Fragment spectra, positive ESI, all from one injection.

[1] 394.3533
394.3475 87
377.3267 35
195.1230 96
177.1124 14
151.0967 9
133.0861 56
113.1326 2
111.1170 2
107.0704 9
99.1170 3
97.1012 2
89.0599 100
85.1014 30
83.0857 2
Mass differences fit NH3 to 377.3267. By mass alone: 151.0967 C6H15O4+, 133.0861 C6H13O3+, 107.0704 C4H11O3+, 89.0599 C4H9O2+, 85.1014 C6H13+. Formula: undetermined. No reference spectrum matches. It comes off at 657 s.

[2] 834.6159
834.6047 3
447.3452 4
221.1383 3
177.1124 16 C8H17O4+
133.0860 53 C6H13O3+
131.0704 4
117.0913 9 C6H13O2+
111.1167 3
107.0701 3
97.1011 3
89.0598 100 C4H9O2+
87.0442 17 C4H7O2+
85.1013 14 C6H13+
83.0860 2
[M+NH4]+ of C41H84O15; a weak lead is CCCCCCCCCCCCCOCCOCCOCCOCCOCCOCCOCCOCCOCCOCCOCCOCCOCCOCCO or something close to it. (p = 0.51). It comes off at 660 s.
Chance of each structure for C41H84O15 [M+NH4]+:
  CCCCCCCCCCCCCOCCOCCOCCOCCOCCOCCOCCOCCOCCOCCOCCOCCOCCOCCO 37%
  CC(C)CCCCCCCCCCOCCOCCOCCOCCOCCOCCOCCOCCOCCOCCOCCOCCOCCOCCO 5%
  none of these 58%

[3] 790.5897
790.5873 3 C39H84NO14+ (precursor)
447.3463 3
315.2897 2
271.2633 3
221.1378 2
183.2111 2
177.1123 16 C8H17O4+
175.0974 2
161.1172 2
133.0860 51 C6H13O3+
131.0704 4 C6H11O3+
117.0911 8 C6H13O2+
111.1169 2
97.1013 3
89.0598 100 C4H9O2+
87.0442 14 C4H7O2+
85.1014 15 C6H13+
83.0857 2
Likely formula C39H80O14 ([M+NH4]+, ion C39H84NO14+). (p = 0.84). It comes off at 660 s.
Chance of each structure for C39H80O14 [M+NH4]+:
  CCCCCCCCCCCCCOCCOCCOCCOCCOCCOCCOCCOCCOCCOCCOCCOCCOCCO 45%
  CC(C)CCCCCCCCCCOCCOCCOCCOCCOCCOCCOCCOCCOCCOCCOCCOCCOCCO 5%
  none of these 50%

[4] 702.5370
702.5388 3 C35H76NO12+ (precursor)
685.5106 3
503.3060 2
447.3477 3
315.2894 3
271.2633 4 C17H35O2+
221.1385 4 C10H21O5+
183.2108 3
177.1124 20 C8H17O4+
175.0965 2
133.0860 61 C6H13O3+
131.0704 4
117.0911 8 C6H13O2+
111.1171 3
97.1014 3
89.0599 100 C4H9O2+
87.0442 10 C4H7O2+
85.1014 15 C6H13+
Likely formula C35H72O12 ([M+NH4]+, ion C35H76NO12+). Likely class: Organooxygen compounds. (p = 0.80). It comes off at 661 s.
Chance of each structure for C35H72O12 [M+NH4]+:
  CCCCCCCCCCCCCOCCOCCOCCOCCOCCOCCOCCOCCOCCOCCOCCO 47%
  CC(C)CCCCCCCCCCOCCOCCOCCOCCOCCOCCOCCOCCOCCOCCOCCO 4%
  none of these 49%

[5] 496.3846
479.3964 16
447.3484 7
297.1544 5 C12H25O8+
283.1751 37 C12H27O7+
239.1485 6 C10H23O6+
195.1224 5 C8H19O5+
177.1123 21 C8H17O4+
147.1012 5 C7H15O3+
145.0497 7 C6H9O4+
133.0860 60 C6H13O3+
111.1169 5 C8H15+
103.0754 7 C5H11O2+
103.0392 25 C4H7O3+
97.1013 6 C7H13+
89.0598 100 C4H9O2+
87.0442 11 C4H7O2+
85.1014 43 C6H13+
83.0858 6 C6H11+
Likely formula C25H50O8 ([M+NH4]+, ion C25H54NO8+). (p = 0.87). It comes off at 662 s.
Chance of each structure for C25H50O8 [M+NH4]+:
  CCCCCCCCCCCCCOCCOCCOCCOCCOCCOCC(=O)O 15%
  CCCCCCCCCCCCCOC(=O)COCCOCCOCCOCCOCCO (in silico) 6%
  none of these 79%

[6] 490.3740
455.3371 100 C26H47O6+
299.2578 27 C18H35O3+
278.2202 17
263.2368 40 C18H31O+
245.2265 41 C18H29+
161.0811 83 C7H13O4+
143.0704 58 C7H11O3+
133.1012 17 C10H13+
129.0548 26 C6H9O3+
121.1014 19 C9H13+
115.0755 31 C6H11O2+
111.0442 53 C6H7O2+
109.1013 32 C8H13+
107.0856 17 C8H11+
97.1013 26 C7H13+
95.0856 36 C7H11+
83.0857 24 C6H11+
81.0701 36 C6H9+
[M+NH4]+ of C26H48O7; a weak lead is CCCCCCCCC(O)C(CCCCCCCC(=O)OCC)OC(=O)CCCCC(=O)O or something close to it. (p = 0.50). It comes off at 662 s.

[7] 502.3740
341.2328 12 C19H33O5+
323.2218 74
305.2110 100
291.1953 48
273.1849 37 C18H25O2+
251.1640 13 C15H23O3+
237.1466 12
177.1275 18 C12H17O+
159.1170 18 C12H15+
149.0961 17 C10H13O+
145.1012 15 C11H13+
135.0806 15 C9H11O+
131.0856 14 C10H11+
123.0805 36 C8H11O+
121.1013 18 C9H13+
109.0649 65 C7H9O+
95.0855 12 C7H11+
81.0701 45 C6H9+
Likely formula C27H48O7 ([M+NH4]+, ion C27H52NO7+). (p = 0.84). It comes off at 662 s.

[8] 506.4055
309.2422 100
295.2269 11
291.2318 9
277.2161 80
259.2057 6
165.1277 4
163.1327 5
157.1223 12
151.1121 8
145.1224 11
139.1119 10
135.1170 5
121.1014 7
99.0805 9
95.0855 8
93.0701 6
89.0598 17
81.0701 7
Candidate ion formulas, none certain: C27H56NO7+ 0.51. Top candidate: [M+NH4]+ of C27H52O7. Under C27H56NO7+: assigned ions: 277.2161 C18H29O2+, 259.2057 C18H27O+, 165.1277 C11H17O+, 163.1327 C8H19O3+, 157.1223 C9H17O2+, 151.1121 C10H15O+, 145.1224 C8H17O2+, 139.1119 C9H15O+, 135.1170 C10H15+, 121.1014 C9H13+, 99.0805 C6H11O+, 95.0855 C7H11+, 93.0701 C7H9+, 81.0701 C6H9+. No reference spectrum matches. It comes off at 663 s.

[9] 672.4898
672.4963 11 C33H70NO12+ (precursor)
447.3468 2
277.2152 2
177.1121 4
161.0809 9 C7H13O4+
133.0861 13 C6H13O3+
117.0910 5 C6H13O2+
117.0547 100 C5H9O3+
97.1014 4
89.0598 27 C4H9O2+
87.0443 5 C4H7O2+
85.1014 11 C6H13+
[M+NH4]+ of C33H66O12; a weak lead is CCCCCCCCCCCCOCCOCCOCCOCCOCCOCCOCCOCCOCCOCC(=O)OC or something close to it. (p = 0.67). It comes off at 664 s.
Chance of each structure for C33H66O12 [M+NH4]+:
  CCCCCCCCCCCCOCCOCCOCCOCCOCCOCCOCCOCCOCCOCC(=O)OC 67%
  none of these 33%

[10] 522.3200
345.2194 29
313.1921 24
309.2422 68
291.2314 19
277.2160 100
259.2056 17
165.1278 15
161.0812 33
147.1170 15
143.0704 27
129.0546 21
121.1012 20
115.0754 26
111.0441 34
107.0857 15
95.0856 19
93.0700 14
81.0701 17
By mass alone: 165.1278 C11H17O+, 161.0812 C7H13O4+, 147.1170 C11H15+, 143.0704 C7H11O3+, 129.0546 C6H9O3+, 121.1012 C9H13+, 115.0754 C6H11O2+, 111.0441 C6H7O2+, 107.0857 C8H11+, 95.0856 C7H11+, 93.0700 C7H9+, 81.0701 C6H9+. Candidate ion formulas, none certain: C25H49NO8P+ 0.17. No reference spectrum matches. It comes off at 664 s.

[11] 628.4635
628.4661 12 C31H66NO11+ (precursor)
301.2742 3
257.2482 4
177.1121 4 C8H17O4+
161.0815 10 C7H13O4+
133.0863 11 C6H13O3+
117.0913 6 C6H13O2+
117.0548 100 C5H9O3+
111.1170 3
89.0599 28 C4H9O2+
87.0443 4 C4H7O2+
85.1015 13 C6H13+
[M+NH4]+ of C31H62O11; a weak lead is CCCCCCCCCCCCOCCOCCOCCOCCOCCOCCOCCOCCOCC(=O)OC or something close to it. (p = 0.65). It comes off at 665 s.
Chance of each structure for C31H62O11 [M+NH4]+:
  CCCCCCCCCCCCOCCOCCOCCOCCOCCOCCOCCOCCOCC(=O)OC 65%
  none of these 35%

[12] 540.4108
540.4106 6 C27H58NO9+ (precursor)
355.1968 3
257.2477 3
177.1123 3
161.0811 10 C7H13O4+
133.0860 7 C6H13O3+
117.0910 3
117.0547 100 C5H9O3+
103.0755 2
97.1013 2
89.0598 20 C4H9O2+
85.1014 9 C6H13+
Likely CCCCCCCCCCCCOCCOCCOCCOCCOCCOCCOCC(=O)OC or a close isomer (C27H54O9, [M+NH4]+). (p = 0.74). It comes off at 666 s.
Chance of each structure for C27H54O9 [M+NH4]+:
  CCCCCCCCCCCCOCCOCCOCCOCCOCCOCCOCC(=O)OC 74%
  none of these 26%

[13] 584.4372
584.4373 9 C29H62NO10+ (precursor)
447.3479 3
277.2164 2
257.2475 4
227.1053 4
177.1126 3
161.0812 10 C7H13O4+
145.1228 5 C8H17O2+
133.0862 11 C6H13O3+
117.0910 4
117.0548 100 C5H9O3+
109.1014 2
103.0756 2
99.1167 2
97.1013 3
89.0599 32 C4H9O2+
85.1014 10 C6H13+
[M+NH4]+ of C29H58O10; a weak lead is CCCCCCCCCCCCOCCOCCOCCOCCOCCOCCOCCOCC(=O)OC or something close to it. Likely class: Carboxylic acids and derivatives. (p = 0.61). It comes off at 666 s.
Chance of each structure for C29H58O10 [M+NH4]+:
  CCCCCCCCCCCCOCCOCCOCCOCCOCCOCCOCCOCC(=O)OC 61%
  none of these 39%

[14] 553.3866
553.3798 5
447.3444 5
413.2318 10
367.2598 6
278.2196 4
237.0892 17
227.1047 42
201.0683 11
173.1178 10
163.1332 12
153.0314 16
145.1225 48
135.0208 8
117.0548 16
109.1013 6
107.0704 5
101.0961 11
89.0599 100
By mass alone: 173.1178 C9H17O3+, 163.1332 C8H19O3+, 145.1225 C8H17O2+, 117.0548 C5H9O3+, 109.1013 C8H13+, 101.0961 C6H13O+, 89.0599 C4H9O2+. Candidate ion formulas, none certain: C33H54NaO5+ 0.11. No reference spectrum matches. It comes off at 667 s.

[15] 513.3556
447.3465 6
383.2571 17 C18H40O6P+
291.1963 5
243.0995 77 C8H20O6P+
187.0973 4 C9H15O4+
187.0367 21 C4H12O6P+
169.0267 2
145.1224 51 C8H17O2+
131.1068 53 C7H15O2+
125.0002 5 C2H6O4P+
101.0961 11 C6H13O+
98.9843 22 H4O4P+
89.0599 100 C4H9O2+
85.1013 5 C6H13+
83.0857 2
81.0701 2
Likely formula C25H53O8P ([M+H]+, ion C25H54O8P+). (p = 0.78). It comes off at 668 s.

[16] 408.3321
257.2475 3
223.1178 13 C9H19O6+
163.0965 6 C7H15O4+
161.0809 3
147.1016 2
117.0546 100 C5H9O3+
103.0753 3
89.0598 14
87.0441 5 C4H7O2+
85.1013 7 C6H13+
Likely methyl 2-[2-[2-(2-dodecoxyethoxy)ethoxy]ethoxy]acetate, CCCCCCCCCCCCOCCOCCOCCOCC(=O)OC or a close isomer (C21H42O6, [M+NH4]+). (p = 0.73). It comes off at 669 s.
Chance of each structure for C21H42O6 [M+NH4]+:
  methyl 2-[2-[2-(2-dodecoxyethoxy)ethoxy]ethoxy]acetate, CCCCCCCCCCCCOCCOCCOCCOCC(=O)OC 73%
  none of these 27%

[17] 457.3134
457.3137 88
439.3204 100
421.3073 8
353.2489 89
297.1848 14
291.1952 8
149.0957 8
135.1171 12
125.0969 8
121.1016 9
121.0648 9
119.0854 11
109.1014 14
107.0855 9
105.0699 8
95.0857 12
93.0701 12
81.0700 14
Composition C23H46NaO7+; not identified further. Another ion of the same compound would help confirm this. It comes off at 670 s.

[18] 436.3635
387.2581 16
323.2025 10
269.2481 56
235.2062 25 C16H27O+
225.1860 7 C14H25O2+
217.1956 20 C16H25+
147.1171 9 C11H15+
129.0912 8 C7H13O2+
123.1166 10 C9H15+
121.1014 8 C9H13+
109.1011 18 C8H13+
103.0391 9 C4H7O3+
95.0855 19 C7H11+
89.0596 21
87.0443 100 C4H7O2+
85.1012 8 C6H13+
83.0857 7 C6H11+
81.0702 17 C6H9+
Best ion formula, uncertain: C23H50NO6+. Another ion of the same compound would help confirm this. (p = 0.63). It comes off at 671 s.

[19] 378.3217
378.3183 50 C20H44NO5+ (precursor)
337.2560 45
213.1851 29
179.0915 28 C7H15O5+
165.0762 9 C6H13O5+
157.1423 15
156.1384 23 C9H18NO+
151.0966 15 C6H15O4+
147.0653 15 C6H11O4+
129.0183 9
119.0705 24 C5H11O3+
117.0547 100 C5H9O3+
107.0704 25 C4H11O3+
103.0755 43 C5H11O2+
103.0390 44 C4H7O3+
89.0598 25
87.0442 39 C4H7O2+
85.1014 28 C6H13+
Best ion formula, uncertain: C20H44NO5+. (p = 0.86). It comes off at 672 s.

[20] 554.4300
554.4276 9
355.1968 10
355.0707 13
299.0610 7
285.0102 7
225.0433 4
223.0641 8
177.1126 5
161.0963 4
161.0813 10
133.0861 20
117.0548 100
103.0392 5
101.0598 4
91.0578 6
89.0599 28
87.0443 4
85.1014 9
By mass alone: 161.0813 C7H13O4+, 133.0861 C6H13O3+, 117.0548 C5H9O3+, 89.0599 C4H9O2+, 85.1014 C6H13+. Formula: undetermined. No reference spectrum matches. It comes off at 673 s.

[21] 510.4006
510.4011 6 C26H56NO8+ (precursor)
447.3470 3
311.1701 13 C13H27O8+
283.1745 3
195.1228 3
177.1128 6 C8H17O4+
161.0812 10 C7H13O4+
147.1015 3
133.0860 14 C6H13O3+
131.0704 2
117.0548 100 C5H9O3+
103.0755 4 C5H11O2+
103.0391 9 C4H7O3+
97.1014 3
89.0599 26 C4H9O2+
87.0441 4 C4H7O2+
85.1014 13 C6H13+
83.0857 3
[M+NH4]+ of C26H52O8; a weak lead is CCCCCCCCCCCCCOCCOCCOCCOCCOCCOCC(=O)OC or something close to it. (p = 0.52). It comes off at 673 s.
Chance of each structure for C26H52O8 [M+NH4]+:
  CCCCCCCCCCCCCOCCOCCOCCOCCOCCOCC(=O)OC 52%
  none of these 48%

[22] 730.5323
730.5361 8 C36H76NO13+ (precursor)
271.2636 2
177.1123 4
161.0812 11 C7H13O4+
133.0860 8 C6H13O3+
117.0911 5 C6H13O2+
117.0547 100 C5H9O3+
97.1012 2
89.0598 22 C4H9O2+
87.0442 3
85.1014 9 C6H13+
[M+NH4]+ of C36H72O13; a weak lead is CCCCCCCCCCCCCOCCOCCOCCOCCOCCOCCOCCOCCOCCOCCOCC(=O)OC or something close to it. (p = 0.57). It comes off at 673 s.
Chance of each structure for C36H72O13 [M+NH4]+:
  CCCCCCCCCCCCCOCCOCCOCCOCCOCCOCCOCCOCCOCCOCCOCC(=O)OC 57%
  none of these 43%

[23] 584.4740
371.2288 25 C16H35O9+
283.1751 4 C12H27O7+
227.1046 6
177.1124 19 C8H17O4+
145.1227 5 C8H17O2+
133.0861 69 C6H13O3+
121.1014 2
119.0856 2
109.1014 2
95.0857 6 C7H11+
89.0599 100 C4H9O2+
87.0440 5 C4H7O2+
85.1014 3
81.0700 4
[M+NH4]+ of C30H62O9; a weak lead is CCCCCCCCCCCCCCOCCOCCOCCOCCOCCOCCOCCOCCO or something close to it. (p = 0.58). It comes off at 674 s.
Chance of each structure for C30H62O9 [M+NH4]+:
  CCCCCCCCCCCCCCOCCOCCOCCOCCOCCOCCOCCOCCO 58%
  none of these 42%

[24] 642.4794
642.4795 8 C32H68NO11+ (precursor)
271.2632 2
177.1122 3
161.0810 11 C7H13O4+
133.0860 7 C6H13O3+
117.0909 4
117.0547 100 C5H9O3+
97.1013 2
89.0598 21 C4H9O2+
87.0442 2
85.1013 9 C6H13+
[M+NH4]+ of C32H64O11; a weak lead is CCCCCCCCCCCCCOCCOCCOCCOCCOCCOCCOCCOCCOCC(=O)OC or something close to it. (p = 0.57). It comes off at 674 s.
Chance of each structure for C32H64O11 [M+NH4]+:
  CCCCCCCCCCCCCOCCOCCOCCOCCOCCOCCOCCOCCOCC(=O)OC 57%
  none of these 43%

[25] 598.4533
598.4531 7 C30H64NO10+ (precursor)
271.2630 2
177.1122 3
161.0810 10 C7H13O4+
133.0860 7 C6H13O3+
117.0910 3
117.0546 100 C5H9O3+
97.1012 2
89.0598 20 C4H9O2+
85.1013 9 C6H13+
[M+NH4]+ of C30H60O10; a weak lead is CCCCCCCCCCCCCOCCOCCOCCOCCOCCOCCOCCOCC(=O)OC or something close to it. Likely class: Carboxylic acids and derivatives. (p = 0.62). It comes off at 675 s.
Chance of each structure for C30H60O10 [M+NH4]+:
  CCCCCCCCCCCCCOCCOCCOCCOCCOCCOCCOCCOCC(=O)OC 62%
  none of these 38%

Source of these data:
Source given for the study: environmental samples
Acquired on: Q Exactive
Setting: coral reef, Moorea
Extract: solid-phase extraction (PPL)
Material: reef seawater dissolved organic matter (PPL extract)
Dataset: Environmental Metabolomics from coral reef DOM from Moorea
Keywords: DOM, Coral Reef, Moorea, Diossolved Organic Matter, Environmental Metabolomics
